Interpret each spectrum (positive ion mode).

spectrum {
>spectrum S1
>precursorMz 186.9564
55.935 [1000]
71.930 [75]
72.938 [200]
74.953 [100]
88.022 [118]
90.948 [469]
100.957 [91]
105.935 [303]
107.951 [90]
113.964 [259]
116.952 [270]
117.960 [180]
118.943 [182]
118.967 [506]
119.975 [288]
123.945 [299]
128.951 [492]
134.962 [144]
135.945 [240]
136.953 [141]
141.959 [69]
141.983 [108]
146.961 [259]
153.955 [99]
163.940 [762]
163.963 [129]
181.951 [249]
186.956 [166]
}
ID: Likely inorganic or metal-containing ion. Retention time: 4.9 min.

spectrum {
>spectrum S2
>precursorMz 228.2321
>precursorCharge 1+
55.055 [18] C4H7+
55.935 [85]
57.071 [130] C4H9+
60.045 [296] C2H6NO+
67.055 [26] C5H7+
69.070 [87] C5H9+
71.086 [48] C5H11+
76.040 [82]
81.070 [75] C6H9+
83.086 [26] C6H11+
90.948 [32]
93.070 [27] C7H9+
95.086 [29] C7H11+
105.935 [27]
109.101 [39] C8H13+
113.964 [22]
123.117 [21] C9H15+
123.946 [25]
128.951 [66]
135.117 [21]
135.945 [23]
140.144 [26] C9H18N+ (C5H12O lost)
146.961 [30]
153.127 [55]
163.940 [117]
181.951 [52]
186.956 [77]
228.232 [1000] C14H30NO+ (precursor)
}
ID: Tentatively N-dodecylacetamide, CCCCCCCCCCCCNC(C)=O or a related isomer (C14H29NO, [M+H]+). Retention time: 4.9 min.
Structure candidates for C14H29NO [M+H]+, most likely first: N-dodecylacetamide, CCCCCCCCCCCCNC(C)=O: 0.51; CC(=O)NCCCCCCCCCC(C)C (in silico): 0.03; something else: 0.46

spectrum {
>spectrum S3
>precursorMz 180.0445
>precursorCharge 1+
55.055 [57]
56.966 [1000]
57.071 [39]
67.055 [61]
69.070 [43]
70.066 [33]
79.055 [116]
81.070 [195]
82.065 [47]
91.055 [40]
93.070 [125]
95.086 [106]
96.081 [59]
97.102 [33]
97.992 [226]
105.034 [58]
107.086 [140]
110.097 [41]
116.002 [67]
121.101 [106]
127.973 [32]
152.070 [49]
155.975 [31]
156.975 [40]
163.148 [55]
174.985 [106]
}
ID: Reads as calcium adduct ion (CaC6H10N3O+). Retention time: 4.9 min.

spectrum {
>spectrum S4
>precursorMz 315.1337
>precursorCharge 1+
67.055 [42] C5H7+
79.055 [59] C6H7+
81.071 [87] C6H9+
93.071 [73] C7H9+
95.086 [61] C7H11+
98.059 [46] C5H8NO+
105.070 [72] C8H9+
109.136 [50]
133.064 [43] C9H9O+
184.100 [74]
199.123 [210] C13H15N2+
210.091 [93]
211.086 [74]
212.095 [269] C13H12N2O+•
227.118 [1000] C14H15N2O+ (C3H4O3 lost)
240.089 [92]
255.113 [795] C15H15N2O2+ (C2H4O2 lost)
269.128 [355] C16H17N2O2+ (CH2O2 lost)
287.138 [575]
297.123 [689]
315.134 [260] C17H19N2O4+ (precursor)
}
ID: Tentatively C=CC1=C(C)C(=O)NC1=Cc1[nH]c(C=O)c(CCC(=O)O)c1C or a related isomer (C17H18N2O4, [M+H]+). Likely class: Tetrapyrroles and derivatives. Retention time: 4.9 min.
Structure candidates for C17H18N2O4 [M+H]+, most likely first: C=CC1=C(C)C(=O)NC1=Cc1[nH]c(C=O)c(CCC(=O)O)c1C: 0.41; C=CC1=C(C)C(=Cc2[nH]c(C=O)c(CCC(=O)O)c2C)NC1=O: 0.23; something else: 0.36

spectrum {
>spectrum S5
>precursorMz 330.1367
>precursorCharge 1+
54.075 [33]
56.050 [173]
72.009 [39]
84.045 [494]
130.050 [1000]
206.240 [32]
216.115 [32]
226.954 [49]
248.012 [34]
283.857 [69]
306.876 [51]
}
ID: Candidate ion formulas, none certain: C15H24NO5S+, score 0.62. The first would be C15H23NO5S as [M+H]+. Under C15H24NO5S+: fragments: 130.050 C5H8NO3+, 84.045 C4H6NO+, 56.050 C3H6N+. Retention time: 4.9 min.

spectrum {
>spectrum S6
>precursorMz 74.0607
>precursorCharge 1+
56.050 [481] C3H6N+ (H2O lost)
57.034 [196] C3H5O+ (NH3 lost)
74.061 [1000] C3H8NO+ (precursor)
}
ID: Tentative composition C3H8NO+. Retention time: 4.9 min.
Structure candidates for C3H7NO [M+H]+, most likely first: 2-aminoprop-2-en-1-ol, C=C(N)CO: 0.15; N-Methylacetamide, CNC(C)=O: 0.11; Propanamide, CCC(N)=O: 0.09; 3-aminoprop-2-en-1-ol, NC=CCO: 0.08; Aminoacetone, CC(=O)CN: 0.07; something else: 0.50

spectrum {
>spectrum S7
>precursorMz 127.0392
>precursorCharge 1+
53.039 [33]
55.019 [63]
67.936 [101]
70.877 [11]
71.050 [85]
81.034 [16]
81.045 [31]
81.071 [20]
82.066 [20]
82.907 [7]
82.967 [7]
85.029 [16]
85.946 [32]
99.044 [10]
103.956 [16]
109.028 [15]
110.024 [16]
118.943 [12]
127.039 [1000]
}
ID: Ion formula C6H7O3+; adduct and structure open. Retention time: 4.9 min.

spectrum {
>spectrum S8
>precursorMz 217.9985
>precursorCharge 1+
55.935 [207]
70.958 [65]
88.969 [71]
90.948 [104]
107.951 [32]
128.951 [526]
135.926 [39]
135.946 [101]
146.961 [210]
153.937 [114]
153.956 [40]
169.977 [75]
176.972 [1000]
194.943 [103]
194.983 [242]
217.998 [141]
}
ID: Likely inorganic or metal-containing ion. Retention time: 4.9 min.

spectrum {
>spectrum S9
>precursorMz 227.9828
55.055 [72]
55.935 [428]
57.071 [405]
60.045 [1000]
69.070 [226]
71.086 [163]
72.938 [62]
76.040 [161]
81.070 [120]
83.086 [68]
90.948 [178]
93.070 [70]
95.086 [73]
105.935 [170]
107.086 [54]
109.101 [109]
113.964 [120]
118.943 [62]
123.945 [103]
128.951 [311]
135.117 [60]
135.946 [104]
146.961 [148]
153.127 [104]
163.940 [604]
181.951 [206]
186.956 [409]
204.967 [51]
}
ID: Likely inorganic or metal-containing ion. Retention time: 5.0 min.

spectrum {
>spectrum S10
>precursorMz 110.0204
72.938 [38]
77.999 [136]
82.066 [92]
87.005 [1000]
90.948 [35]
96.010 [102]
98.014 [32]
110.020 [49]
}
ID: Reads as magnesium adduct ion (MgC2H4N3O+). A better scan would help confirm this. Retention time: 5.0 min.

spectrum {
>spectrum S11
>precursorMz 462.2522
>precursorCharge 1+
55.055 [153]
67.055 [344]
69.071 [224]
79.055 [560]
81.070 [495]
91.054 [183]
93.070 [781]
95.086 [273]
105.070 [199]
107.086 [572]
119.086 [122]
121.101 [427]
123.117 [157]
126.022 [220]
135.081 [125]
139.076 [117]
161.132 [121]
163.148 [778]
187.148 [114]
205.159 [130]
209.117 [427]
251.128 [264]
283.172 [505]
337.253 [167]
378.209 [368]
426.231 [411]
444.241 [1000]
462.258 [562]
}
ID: Fragments with one fitting formula: 163.148 C12H19+, 161.132 C12H17+, 123.117 C9H15+, 121.101 C9H13+, 119.086 C9H11+, 107.086 C8H11+, 105.070 C8H9+, 95.086 C7H11+, 93.070 C7H9+, 91.054 C7H7+, 81.070 C6H9+, 79.055 C6H7+, 69.071 C5H9+, 67.055 C5H7+, 55.055 C4H7+. Often a marker: 91.054 (benzyl or tropylium); isomers are possible. Retention time: 5.0 min.

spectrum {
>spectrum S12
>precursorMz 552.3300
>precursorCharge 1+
60.081 [166] C3H10N+
71.074 [39]
86.097 [442] C5H12N+
98.984 [40] H4O4P+
104.107 [886] C5H14NO+
125.000 [286] C2H6O4P+
184.073 [1000] C5H15NO4P+
386.092 [30]
534.319 [139] C26H49NO8P+ (H2O lost)
552.329 [164] C26H51NO9P+ (precursor)
}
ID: A weak lead: LPC 18:2;O2, C26H50NO9P, [M+H]+. Retention time: 5.0 min.

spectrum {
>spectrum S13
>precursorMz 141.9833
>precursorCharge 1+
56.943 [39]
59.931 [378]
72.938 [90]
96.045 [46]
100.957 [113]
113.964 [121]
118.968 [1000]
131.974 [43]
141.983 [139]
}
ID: Likely inorganic or metal-containing ion. Retention time: 5.0 min.

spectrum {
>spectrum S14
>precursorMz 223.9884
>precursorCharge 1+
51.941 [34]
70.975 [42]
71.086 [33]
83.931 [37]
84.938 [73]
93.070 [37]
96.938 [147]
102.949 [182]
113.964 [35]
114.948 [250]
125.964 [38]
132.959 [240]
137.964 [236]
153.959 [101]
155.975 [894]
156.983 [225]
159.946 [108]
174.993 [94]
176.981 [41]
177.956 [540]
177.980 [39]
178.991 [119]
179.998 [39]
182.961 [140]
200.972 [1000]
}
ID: Likely inorganic or metal-containing ion. Retention time: 5.1 min.

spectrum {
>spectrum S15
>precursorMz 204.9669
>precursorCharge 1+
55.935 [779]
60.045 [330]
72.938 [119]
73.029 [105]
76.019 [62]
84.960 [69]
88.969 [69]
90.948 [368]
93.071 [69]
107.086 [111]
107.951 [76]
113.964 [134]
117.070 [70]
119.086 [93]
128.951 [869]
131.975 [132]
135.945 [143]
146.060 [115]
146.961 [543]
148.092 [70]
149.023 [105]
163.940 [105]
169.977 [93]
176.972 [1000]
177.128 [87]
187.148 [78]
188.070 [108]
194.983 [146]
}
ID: Likely inorganic or metal-containing ion. Retention time: 5.1 min.

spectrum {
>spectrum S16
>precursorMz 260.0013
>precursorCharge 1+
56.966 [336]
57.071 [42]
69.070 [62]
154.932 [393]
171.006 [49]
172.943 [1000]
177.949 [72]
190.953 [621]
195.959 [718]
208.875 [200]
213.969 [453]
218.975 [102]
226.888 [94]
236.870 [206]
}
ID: Likely inorganic or metal-containing ion. Retention time: 5.1 min.

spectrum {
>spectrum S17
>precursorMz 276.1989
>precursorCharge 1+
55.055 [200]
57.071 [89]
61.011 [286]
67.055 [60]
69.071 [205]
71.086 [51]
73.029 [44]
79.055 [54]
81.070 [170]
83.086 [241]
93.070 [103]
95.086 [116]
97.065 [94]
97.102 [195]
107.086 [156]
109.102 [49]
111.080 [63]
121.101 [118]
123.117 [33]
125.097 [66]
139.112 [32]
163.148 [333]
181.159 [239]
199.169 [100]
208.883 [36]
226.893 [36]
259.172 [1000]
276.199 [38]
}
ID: Neutral losses: NH3 to 259.172. Candidate ion formulas, none certain: C14H30NO2S+, score 0.87. The first would be C14H29NO2S as [M+H]+. Under C14H30NO2S+: peaks explained: 259.172 C14H27O2S+, 199.169 C12H23O2+, 181.159 C12H21O+, 163.148 C12H19+, 125.097 C8H13O+, 121.101 C9H13+, 111.080 C7H11O+, 109.102 C8H13+, 107.086 C8H11+, 97.102 C7H13+, 97.065 C6H9O+, 95.086 C7H11+, 93.070 C7H9+, 83.086 C6H11+, 81.070 C6H9+, 79.055 C6H7+, 73.029 C3H5O2+, 71.086 C5H11+, 69.071 C5H9+, 67.055 C5H7+, 61.011 C2H5S+, 57.071 C4H9+, 55.055 C4H7+. Retention time: 5.1 min.

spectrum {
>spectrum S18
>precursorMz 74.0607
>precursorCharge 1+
56.050 [495] C3H6N+ (H2O lost)
57.034 [203] C3H5O+ (NH3 lost)
74.061 [1000] C3H8NO+ (precursor)
}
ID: Tentative composition C3H8NO+. Retention time: 5.1 min.
Structure candidates for C3H7NO [M+H]+, most likely first: 2-aminoprop-2-en-1-ol, C=C(N)CO: 0.15; N-Methylacetamide, CNC(C)=O: 0.11; Propanamide, CCC(N)=O: 0.09; 3-aminoprop-2-en-1-ol, NC=CCO: 0.08; Aminoacetone, CC(=O)CN: 0.07; something else: 0.50

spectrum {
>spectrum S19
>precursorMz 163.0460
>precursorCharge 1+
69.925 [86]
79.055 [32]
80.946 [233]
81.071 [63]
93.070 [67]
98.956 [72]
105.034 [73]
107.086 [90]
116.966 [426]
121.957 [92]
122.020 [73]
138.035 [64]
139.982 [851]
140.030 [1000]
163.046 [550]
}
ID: No annotation. Retention time: 5.1 min.

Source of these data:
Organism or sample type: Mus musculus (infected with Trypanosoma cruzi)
MS platform: Q Exactive
Study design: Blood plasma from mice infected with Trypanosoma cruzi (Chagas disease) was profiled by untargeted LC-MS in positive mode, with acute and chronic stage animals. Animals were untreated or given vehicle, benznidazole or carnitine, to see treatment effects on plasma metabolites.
Latitude and longitude as deposited: 35.19 N, 97.44 W
Health: acute Chagas disease
Material: blood plasma
Extract: methanol (100%)
Treatment: benznidazole
Method: polar C18, positive mode, Q Exactive
Title: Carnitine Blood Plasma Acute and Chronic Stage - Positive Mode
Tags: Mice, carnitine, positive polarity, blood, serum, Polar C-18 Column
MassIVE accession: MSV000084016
